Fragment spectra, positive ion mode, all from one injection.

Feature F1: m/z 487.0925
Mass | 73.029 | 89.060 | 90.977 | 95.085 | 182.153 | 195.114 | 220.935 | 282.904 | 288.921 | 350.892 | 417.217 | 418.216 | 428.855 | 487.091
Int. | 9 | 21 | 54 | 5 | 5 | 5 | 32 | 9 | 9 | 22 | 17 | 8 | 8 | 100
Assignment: Likely inorganic or metal-containing ion. Eluted at 376 s.

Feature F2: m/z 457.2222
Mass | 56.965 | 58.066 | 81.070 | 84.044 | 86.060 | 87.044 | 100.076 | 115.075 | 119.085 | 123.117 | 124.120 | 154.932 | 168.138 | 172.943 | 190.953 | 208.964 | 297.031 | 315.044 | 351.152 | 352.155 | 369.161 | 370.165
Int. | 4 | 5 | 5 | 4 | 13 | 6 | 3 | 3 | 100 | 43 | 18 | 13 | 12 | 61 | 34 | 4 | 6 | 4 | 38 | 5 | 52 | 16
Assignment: By mass alone: 123.117 C9H15+, 119.085 C9H11+, 87.044 C4H7O2+, 86.060 C4H8NO+. Eluted at 366 s.

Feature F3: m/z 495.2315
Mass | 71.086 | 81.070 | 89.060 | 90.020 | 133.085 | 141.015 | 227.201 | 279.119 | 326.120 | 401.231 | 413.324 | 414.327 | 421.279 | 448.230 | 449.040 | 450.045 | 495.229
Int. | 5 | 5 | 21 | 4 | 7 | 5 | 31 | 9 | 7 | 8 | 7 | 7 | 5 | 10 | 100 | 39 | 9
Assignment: By mass alone: 89.060 C4H9O2+, 81.070 C6H9+, 71.086 C5H11+. Eluted at 399 s.

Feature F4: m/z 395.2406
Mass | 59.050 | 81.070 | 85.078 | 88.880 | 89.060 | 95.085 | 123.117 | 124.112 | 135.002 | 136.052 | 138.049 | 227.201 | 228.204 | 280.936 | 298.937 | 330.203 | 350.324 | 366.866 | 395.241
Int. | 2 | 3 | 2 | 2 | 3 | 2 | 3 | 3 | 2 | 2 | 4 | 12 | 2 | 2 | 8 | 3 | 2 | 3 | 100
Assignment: The ion is C20H36NaO6+. A better scan would help confirm this. Eluted at 364 s.

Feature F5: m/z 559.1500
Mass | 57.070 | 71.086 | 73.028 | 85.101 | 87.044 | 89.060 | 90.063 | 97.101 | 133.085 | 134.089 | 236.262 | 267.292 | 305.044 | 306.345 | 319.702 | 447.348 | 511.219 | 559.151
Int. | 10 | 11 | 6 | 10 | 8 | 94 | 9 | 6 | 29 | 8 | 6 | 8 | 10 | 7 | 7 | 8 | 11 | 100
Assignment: Tentative formulas, best first: C20H31O18+ (score 0.83, explains 61%). Top candidate: [M+H]+ of C20H30O18. If C20H31O18+: fragment formulas: 133.085 C6H13O3+, 97.101 C7H13+, 89.060 C4H9O2+, 87.044 C4H7O2+, 85.101 C6H13+, 73.028 C3H5O2+, 71.086 C5H11+, 57.070 C4H9+. Eluted at 415 s.

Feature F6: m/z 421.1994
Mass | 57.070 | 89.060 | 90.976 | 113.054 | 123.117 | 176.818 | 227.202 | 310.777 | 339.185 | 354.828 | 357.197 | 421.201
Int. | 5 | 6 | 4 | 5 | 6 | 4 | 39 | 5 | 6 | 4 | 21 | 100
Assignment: Tentative formulas, best first: C18H33N2O7S+ (score 0.09, explains 66%). By mass alone: 123.117 C9H15+, 89.060 C4H9O2+, 57.070 C4H9+. Eluted at 373 s.

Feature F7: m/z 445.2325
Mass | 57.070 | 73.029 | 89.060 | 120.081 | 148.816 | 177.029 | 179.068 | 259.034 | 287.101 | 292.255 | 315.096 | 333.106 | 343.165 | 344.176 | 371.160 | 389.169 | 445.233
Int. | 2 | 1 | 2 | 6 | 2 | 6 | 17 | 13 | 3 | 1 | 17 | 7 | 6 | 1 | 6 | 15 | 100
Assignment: Precursor loses C4H8 to 389.169. By mass alone: 120.081 C8H10N+, 89.060 C4H9O2+, 73.029 C3H5O2+, 57.070 C4H9+. Eluted at 427 s.

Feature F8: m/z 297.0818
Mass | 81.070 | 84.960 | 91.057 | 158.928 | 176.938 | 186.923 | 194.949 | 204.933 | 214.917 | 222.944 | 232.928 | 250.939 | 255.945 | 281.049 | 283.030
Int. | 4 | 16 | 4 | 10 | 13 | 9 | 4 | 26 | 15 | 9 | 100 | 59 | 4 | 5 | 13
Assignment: Reads as iron adduct ion (FeC10H25O4S+). Eluted at 400 s.

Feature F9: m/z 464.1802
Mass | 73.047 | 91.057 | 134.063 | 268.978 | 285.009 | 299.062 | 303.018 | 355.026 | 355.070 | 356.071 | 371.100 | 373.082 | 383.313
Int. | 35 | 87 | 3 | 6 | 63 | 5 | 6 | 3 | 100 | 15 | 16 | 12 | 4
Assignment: Likely siloxane background ion. Eluted at 420 s.

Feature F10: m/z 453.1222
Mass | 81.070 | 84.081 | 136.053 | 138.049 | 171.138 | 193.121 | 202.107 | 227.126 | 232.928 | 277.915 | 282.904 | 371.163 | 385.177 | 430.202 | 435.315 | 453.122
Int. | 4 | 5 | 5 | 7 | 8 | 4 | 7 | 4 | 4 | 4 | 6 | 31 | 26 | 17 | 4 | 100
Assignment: By mass alone: 171.138 C10H19O2+, 84.081 C5H10N+, 81.070 C6H9+. Eluted at 359 s.

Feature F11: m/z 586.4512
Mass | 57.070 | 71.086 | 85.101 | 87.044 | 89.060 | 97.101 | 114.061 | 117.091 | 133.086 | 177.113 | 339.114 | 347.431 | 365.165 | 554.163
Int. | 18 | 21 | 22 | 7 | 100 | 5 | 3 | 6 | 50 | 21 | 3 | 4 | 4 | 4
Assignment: Tentatively CCCCCCCCCCCOCCOCCOCCOCCOCCOCCOCCOCCOCCO or a related isomer (C29H60O10, [M+NH4]+). Class: Organooxygen compounds. Eluted at 395 s.
Peak formulas, by exact mass: m/z 177.113 C8H17O4+; m/z 133.086 C6H13O3+; m/z 117.091 C6H13O2+; m/z 97.101 C7H13+; m/z 89.060 C4H9O2+; m/z 87.044 C4H7O2+; m/z 85.101 C6H13+; m/z 71.086 C5H11+; m/z 57.070 C4H9+
Chance of each structure for C29H60O10 [M+NH4]+: 0.53 CCCCCCCCCCCOCCOCCOCCOCCOCCOCCOCCOCCOCCO; 0.47 something else

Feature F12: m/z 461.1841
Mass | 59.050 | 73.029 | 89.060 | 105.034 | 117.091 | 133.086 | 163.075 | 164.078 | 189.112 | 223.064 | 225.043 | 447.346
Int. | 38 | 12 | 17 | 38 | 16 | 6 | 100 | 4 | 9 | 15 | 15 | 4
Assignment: Tentative formulas, best first: C21H33O9S+ (score 0.52, explains 90%). If C21H33O9S+: fragments: 225.043 C7H13O6S+, 223.064 C8H15O5S+, 189.112 C9H17O4+, 163.075 C10H11O2+, 133.086 C6H13O3+, 117.091 C6H13O2+, 105.034 C7H5O+, 89.060 C4H9O2+, 73.029 C3H5O2+, 59.050 C3H7O+. Eluted at 436 s.

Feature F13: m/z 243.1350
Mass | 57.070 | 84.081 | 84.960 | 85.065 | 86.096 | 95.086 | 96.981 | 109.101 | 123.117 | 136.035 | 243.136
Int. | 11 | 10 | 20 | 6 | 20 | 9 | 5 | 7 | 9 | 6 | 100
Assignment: By mass alone: 123.117 C9H15+, 109.101 C8H13+, 95.086 C7H11+, 86.096 C5H12N+, 85.065 C5H9O+, 84.081 C5H10N+, 57.070 C4H9+. Eluted at 361 s.

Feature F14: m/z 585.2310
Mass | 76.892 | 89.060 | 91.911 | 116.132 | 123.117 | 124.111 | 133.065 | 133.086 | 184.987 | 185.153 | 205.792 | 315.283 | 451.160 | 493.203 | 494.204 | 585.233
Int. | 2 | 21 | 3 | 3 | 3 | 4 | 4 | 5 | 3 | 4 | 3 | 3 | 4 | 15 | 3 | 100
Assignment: By mass alone: 133.086 C6H13O3+, 124.111 C8H14N+, 123.117 C9H15+, 89.060 C4H9O2+. Eluted at 410 s.

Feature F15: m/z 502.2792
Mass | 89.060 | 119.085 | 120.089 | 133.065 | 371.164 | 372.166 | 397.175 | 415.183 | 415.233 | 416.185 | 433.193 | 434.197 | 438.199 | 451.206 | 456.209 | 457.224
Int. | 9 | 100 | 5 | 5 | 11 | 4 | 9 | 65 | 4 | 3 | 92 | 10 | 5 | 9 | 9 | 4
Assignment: By mass alone: 119.085 C9H11+, 89.060 C4H9O2+. Eluted at 358 s.

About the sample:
Mass spectrometer: Q Exactive
Study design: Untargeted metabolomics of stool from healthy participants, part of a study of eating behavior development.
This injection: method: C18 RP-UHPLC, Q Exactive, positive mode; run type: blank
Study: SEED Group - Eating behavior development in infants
